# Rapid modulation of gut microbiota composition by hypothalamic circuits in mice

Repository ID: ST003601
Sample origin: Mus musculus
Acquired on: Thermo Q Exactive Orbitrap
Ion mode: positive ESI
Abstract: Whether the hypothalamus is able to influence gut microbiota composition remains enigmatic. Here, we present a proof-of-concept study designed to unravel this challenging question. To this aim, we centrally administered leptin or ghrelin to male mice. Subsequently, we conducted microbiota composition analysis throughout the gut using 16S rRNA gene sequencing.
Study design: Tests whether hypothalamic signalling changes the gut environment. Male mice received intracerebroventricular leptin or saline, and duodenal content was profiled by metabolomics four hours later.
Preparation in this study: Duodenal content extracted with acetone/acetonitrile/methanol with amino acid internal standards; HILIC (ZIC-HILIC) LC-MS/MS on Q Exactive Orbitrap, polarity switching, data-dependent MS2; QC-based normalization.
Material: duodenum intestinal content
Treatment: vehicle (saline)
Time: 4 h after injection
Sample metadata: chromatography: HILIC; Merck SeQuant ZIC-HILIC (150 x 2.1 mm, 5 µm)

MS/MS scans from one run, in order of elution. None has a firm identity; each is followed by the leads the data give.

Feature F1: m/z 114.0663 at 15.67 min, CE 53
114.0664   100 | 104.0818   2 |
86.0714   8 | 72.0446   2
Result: Likely Creatinine, CN1CC(=O)NC1=N (C4H7N3O, [M+H]+). Confidence 0.71.
Candidates, with the chance of each: Creatinine, CN1CC(=O)NC1=N as [M+H]+, p=0.71; Creatine, CN(CC(=O)O)C(=N)N as [M+H-H2O]+, p=0.05; none of these, p=0.24
Assigned peaks: 72.0446 C3H6NO+ (CH2N2 lost); 86.0714 C3H8N3+ (CO lost); 114.0664 C4H8N3O+ (precursor)

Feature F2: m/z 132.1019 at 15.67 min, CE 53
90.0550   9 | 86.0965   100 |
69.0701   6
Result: [M+H]+ of C6H13NO2; a weak lead is Leucine, CC(C)CC(N)C(=O)O or something close to it. Confidence 0.55.
Candidates for C6H13NO2 [M+H]+, with the chance of each: Leucine, CC(C)CC(N)C(=O)O, p=0.55; Isoleucine, CCC(C)C(N)C(=O)O, p=0.06; none of these, p=0.39
Assigned peaks: 69.0701 C5H9+ (CH5NO2 lost); 86.0965 C5H12N+ (CH2O2 lost); 90.0550 C3H8NO2+ (C3H6 lost)

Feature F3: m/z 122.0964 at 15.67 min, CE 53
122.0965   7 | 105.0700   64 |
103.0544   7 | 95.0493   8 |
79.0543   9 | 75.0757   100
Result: Composition C8H12N+; not identified further. Some main peaks are unassigned, so the spectrum may be mixed. The spectrum may be mixed.

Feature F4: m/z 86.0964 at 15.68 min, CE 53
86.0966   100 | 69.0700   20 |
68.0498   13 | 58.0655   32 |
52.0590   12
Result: Likely formula C5H11N ([M+H]+, ion C5H12N+). Confidence 0.83. The spectrum may be mixed.
Candidates for C5H11N [M+H]+, with the chance of each: Piperidine, C1CCNCC1, p=0.17; 2-ethyl-3-methylaziridine, CCC1NC1C, p=0.12; 2-propylaziridine, CCCC1CN1, p=0.04; none of these, p=0.67
Assigned peaks: 58.0655 C3H8N+ (C2H4 lost); 69.0700 C5H9+ (NH3 lost); 86.0966 C5H12N+ (precursor)

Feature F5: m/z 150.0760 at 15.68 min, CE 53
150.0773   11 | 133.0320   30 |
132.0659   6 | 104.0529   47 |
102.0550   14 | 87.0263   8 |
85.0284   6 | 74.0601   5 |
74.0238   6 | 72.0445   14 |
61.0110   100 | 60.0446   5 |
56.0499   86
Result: Likely formula C5H11NO4 ([M+H]+, ion C5H12NO4+). Some main peaks are unassigned, so the spectrum may be mixed. The spectrum may be mixed.

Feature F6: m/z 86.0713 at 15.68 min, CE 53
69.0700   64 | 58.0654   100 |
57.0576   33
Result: Composition C3H8N3+; not identified further. Possibly formed in the source. The spectrum may be mixed.

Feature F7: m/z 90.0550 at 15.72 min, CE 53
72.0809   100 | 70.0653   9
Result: Composition C3H8NO2+; not identified further. Some main peaks are unassigned, so the spectrum may be mixed.

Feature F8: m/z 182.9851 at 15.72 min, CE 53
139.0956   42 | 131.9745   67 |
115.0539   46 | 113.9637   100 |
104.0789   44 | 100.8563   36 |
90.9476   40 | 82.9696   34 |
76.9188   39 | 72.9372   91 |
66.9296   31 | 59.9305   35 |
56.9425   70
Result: Likely inorganic or metal-containing ion. Confidence 0.65.

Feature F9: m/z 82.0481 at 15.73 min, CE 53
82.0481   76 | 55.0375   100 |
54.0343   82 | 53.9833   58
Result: Composition C4H5N2+; not identified further. The selected precursor is its M+1 isotope peak.

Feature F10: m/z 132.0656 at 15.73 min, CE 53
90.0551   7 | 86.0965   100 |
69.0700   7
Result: Composition C5H10NO3+; not identified further. Some main peaks are unassigned, so the spectrum may be mixed. The spectrum may be mixed.

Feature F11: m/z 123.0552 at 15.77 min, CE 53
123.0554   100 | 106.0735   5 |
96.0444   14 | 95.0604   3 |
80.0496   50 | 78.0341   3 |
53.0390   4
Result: Tentatively Nicotinamide, NC(=O)c1cccnc1 (C6H6N2O, [M+H]+). Class: Pyridines and derivatives. Confidence 0.64.
Candidates for C6H6N2O [M+H]+, with the chance of each: Nicotinamide, NC(=O)c1cccnc1, p=0.64; none of these, p=0.36
Assigned peaks: 53.0390 C4H5+ (C2H2N2O lost); 78.0341 C5H4N+ (CH3NO lost); 80.0496 C5H6N+ (HNCO lost); 95.0604 C5H7N2+ (CO lost); 96.0444 C5H6NO+ (HCN lost); 123.0554 C6H7N2O+ (precursor)

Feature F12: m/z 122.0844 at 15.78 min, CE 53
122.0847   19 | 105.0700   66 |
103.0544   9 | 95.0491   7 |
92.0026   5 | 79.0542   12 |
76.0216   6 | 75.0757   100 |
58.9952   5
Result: Low-mass fragments fit 79.0542 C6H7+. The spectrum may be mixed.

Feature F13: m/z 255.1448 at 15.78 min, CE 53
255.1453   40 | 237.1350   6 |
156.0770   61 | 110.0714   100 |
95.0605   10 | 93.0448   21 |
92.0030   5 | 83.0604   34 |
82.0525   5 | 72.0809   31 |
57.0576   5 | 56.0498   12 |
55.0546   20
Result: Likely valylhistidine, CC(C)C(N)C(=O)NC(Cc1cnc[nH]1)C(=O)O or a close isomer (C11H18N4O3, [M+H]+). Class: Carboxylic acids and derivatives. Confidence 0.73.
Candidates for C11H18N4O3 [M+H]+, with the chance of each: valylhistidine, CC(C)C(N)C(=O)NC(Cc1cnc[nH]1)C(=O)O, p=0.73; none of these, p=0.27
Assigned peaks: 55.0546 C4H7+; 56.0498 C3H6N+; 72.0809 C4H10N+; 83.0604 C4H7N2+; 93.0448 C5H5N2+; 95.0605 C5H7N2+; 110.0714 C5H8N3+; 156.0770 C6H10N3O2+ (C5H9NO lost); 237.1350 C11H17N4O2+ (H2O lost); 255.1453 C11H19N4O3+ (precursor)

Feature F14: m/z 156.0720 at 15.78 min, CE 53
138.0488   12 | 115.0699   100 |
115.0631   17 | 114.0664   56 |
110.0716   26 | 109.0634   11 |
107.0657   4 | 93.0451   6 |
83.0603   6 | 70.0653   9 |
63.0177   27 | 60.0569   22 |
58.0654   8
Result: Low-mass fragments fit 83.0603 C4H7N2+.

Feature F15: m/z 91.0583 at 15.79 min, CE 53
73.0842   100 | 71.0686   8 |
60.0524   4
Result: Composition C3H8NO2+; not identified further. The selected precursor is its M+1 isotope peak.

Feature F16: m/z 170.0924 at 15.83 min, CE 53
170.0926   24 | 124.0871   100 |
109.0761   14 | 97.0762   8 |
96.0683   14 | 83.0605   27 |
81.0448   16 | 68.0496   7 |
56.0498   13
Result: Likely 1-Methyl-L-histidine, Cn1cnc(CC(N)C(=O)O)c1 (C7H11N3O2, [M+H]+). Class: Carboxylic acids and derivatives. Confidence 0.88.
Candidates for C7H11N3O2 [M+H]+, with the chance of each: 1-Methyl-L-histidine, Cn1cnc(CC(N)C(=O)O)c1, p=0.88; none of these, p=0.12
Assigned peaks: 56.0498 C3H6N+; 68.0496 C4H6N+; 81.0448 C4H5N2+ (C3H7NO2 lost); 83.0605 C4H7N2+ (C3H5NO2 lost); 97.0762 C5H9N2+ (C2H3NO2 lost); 109.0761 C6H9N2+ (CH3NO2 lost); 124.0871 C6H10N3+ (CH2O2 lost); 170.0926 C7H12N3O2+ (precursor)
